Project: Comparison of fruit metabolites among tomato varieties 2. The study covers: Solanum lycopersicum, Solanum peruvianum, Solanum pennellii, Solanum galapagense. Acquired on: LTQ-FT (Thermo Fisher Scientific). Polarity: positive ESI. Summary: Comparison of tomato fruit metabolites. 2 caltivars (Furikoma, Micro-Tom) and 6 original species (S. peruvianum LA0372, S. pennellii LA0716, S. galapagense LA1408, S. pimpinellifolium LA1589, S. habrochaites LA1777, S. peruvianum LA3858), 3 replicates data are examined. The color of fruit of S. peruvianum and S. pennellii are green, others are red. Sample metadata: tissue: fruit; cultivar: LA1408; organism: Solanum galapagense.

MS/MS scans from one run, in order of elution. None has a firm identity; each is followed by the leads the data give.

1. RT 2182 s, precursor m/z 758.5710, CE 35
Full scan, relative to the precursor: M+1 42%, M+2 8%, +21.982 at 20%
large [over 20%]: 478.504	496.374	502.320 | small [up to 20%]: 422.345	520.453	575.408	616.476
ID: Ion formula probably C42H81NO8P+. This scan alone may not settle the call.

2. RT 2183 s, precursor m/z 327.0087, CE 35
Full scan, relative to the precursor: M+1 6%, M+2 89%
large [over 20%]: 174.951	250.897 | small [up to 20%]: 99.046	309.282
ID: Reads as inorganic or metal-containing ion.

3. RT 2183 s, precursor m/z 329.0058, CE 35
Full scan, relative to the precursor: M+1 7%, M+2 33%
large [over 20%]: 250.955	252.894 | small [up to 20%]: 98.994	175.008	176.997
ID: Reads as inorganic or metal-containing ion.

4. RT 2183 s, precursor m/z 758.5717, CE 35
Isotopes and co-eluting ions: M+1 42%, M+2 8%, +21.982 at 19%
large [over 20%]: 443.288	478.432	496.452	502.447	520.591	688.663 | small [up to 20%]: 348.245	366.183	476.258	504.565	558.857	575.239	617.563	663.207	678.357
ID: Ion formula probably C42H81NO8P+. This scan alone may not settle the call.
Peaks:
  502.447: C29H60NO5+

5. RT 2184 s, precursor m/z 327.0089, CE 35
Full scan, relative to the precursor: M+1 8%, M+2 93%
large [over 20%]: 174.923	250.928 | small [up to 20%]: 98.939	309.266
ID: Reads as inorganic or metal-containing ion.

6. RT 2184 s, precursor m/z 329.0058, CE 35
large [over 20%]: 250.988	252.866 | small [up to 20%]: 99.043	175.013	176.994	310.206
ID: Reads as inorganic or metal-containing ion.

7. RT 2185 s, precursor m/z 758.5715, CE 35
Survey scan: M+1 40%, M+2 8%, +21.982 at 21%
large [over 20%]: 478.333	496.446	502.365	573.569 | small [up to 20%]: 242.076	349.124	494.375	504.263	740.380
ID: Ion formula probably C42H81NO8P+. This scan alone may not settle the call.
Peaks:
  494.375: C29H53NO3P+
  502.365: C27H53NO5P+

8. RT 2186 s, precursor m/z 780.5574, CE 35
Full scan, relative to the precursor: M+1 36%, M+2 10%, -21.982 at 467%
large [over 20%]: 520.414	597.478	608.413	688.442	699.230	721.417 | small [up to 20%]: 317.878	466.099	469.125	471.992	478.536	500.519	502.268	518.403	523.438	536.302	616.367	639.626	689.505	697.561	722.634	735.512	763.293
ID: Ion formula probably C42H80NNaO8P+. Another ion of the same compound would help confirm this.

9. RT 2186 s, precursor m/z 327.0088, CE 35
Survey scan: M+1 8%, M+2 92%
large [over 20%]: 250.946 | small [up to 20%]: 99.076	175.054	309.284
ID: Reads as inorganic or metal-containing ion. This scan alone may not settle the call.

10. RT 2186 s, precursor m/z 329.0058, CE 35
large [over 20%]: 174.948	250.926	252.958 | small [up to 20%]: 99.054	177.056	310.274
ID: Reads as inorganic or metal-containing ion.

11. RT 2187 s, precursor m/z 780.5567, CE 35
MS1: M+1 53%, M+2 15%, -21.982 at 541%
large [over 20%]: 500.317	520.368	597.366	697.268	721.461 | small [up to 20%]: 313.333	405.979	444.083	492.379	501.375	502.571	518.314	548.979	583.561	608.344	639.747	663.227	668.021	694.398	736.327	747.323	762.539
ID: Ion formula probably C42H80NNaO8P+. Another ion of the same compound would help confirm this.

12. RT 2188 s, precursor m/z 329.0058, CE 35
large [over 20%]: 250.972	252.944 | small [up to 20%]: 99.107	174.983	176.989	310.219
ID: Reads as inorganic or metal-containing ion. This scan alone may not settle the call.

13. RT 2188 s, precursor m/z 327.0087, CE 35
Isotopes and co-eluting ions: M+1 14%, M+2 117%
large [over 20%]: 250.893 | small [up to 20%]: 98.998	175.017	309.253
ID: Reads as inorganic or metal-containing ion. This scan alone may not settle the call.

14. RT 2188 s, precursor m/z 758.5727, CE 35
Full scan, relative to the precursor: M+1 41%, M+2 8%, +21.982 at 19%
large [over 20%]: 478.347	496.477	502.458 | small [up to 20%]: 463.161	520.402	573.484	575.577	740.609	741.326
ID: Ion formula probably C42H81NO8P+. This scan alone may not settle the call.
Peaks:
  520.402: C31H54NO5+
  573.484: C37H65O4+ (loss of C5H16NO4P)
  575.577: C39H75O2+ (loss of C3H6NO6P)

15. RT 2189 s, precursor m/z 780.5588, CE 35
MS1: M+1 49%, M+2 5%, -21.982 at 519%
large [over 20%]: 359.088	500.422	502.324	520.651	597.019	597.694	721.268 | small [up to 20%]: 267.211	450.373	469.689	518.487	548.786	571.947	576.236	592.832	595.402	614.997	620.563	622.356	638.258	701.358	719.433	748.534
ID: Ion formula probably C42H80NNaO8P+. Another ion of the same compound would help confirm this. Much of the strong signal is not assigned to this ion.

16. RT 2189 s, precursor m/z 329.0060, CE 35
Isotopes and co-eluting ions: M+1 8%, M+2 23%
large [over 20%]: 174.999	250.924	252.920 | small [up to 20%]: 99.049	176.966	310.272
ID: Reads as inorganic or metal-containing ion.

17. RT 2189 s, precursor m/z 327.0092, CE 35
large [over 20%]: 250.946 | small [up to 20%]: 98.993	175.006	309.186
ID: Reads as inorganic or metal-containing ion. This scan alone may not settle the call.

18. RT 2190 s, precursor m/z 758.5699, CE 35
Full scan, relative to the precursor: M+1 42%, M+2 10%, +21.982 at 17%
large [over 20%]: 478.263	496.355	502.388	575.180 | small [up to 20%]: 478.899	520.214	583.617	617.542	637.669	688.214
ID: Ion formula probably C42H81NO8P+.

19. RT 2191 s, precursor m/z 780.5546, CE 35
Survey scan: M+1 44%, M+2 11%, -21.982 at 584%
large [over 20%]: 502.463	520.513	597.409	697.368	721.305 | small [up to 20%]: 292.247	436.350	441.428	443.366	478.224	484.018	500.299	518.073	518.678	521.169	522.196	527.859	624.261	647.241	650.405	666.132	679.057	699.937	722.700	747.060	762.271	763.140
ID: Ion formula probably C42H80NNaO8P+. Another ion of the same compound would help confirm this. Much of the strong signal is not assigned to this ion.
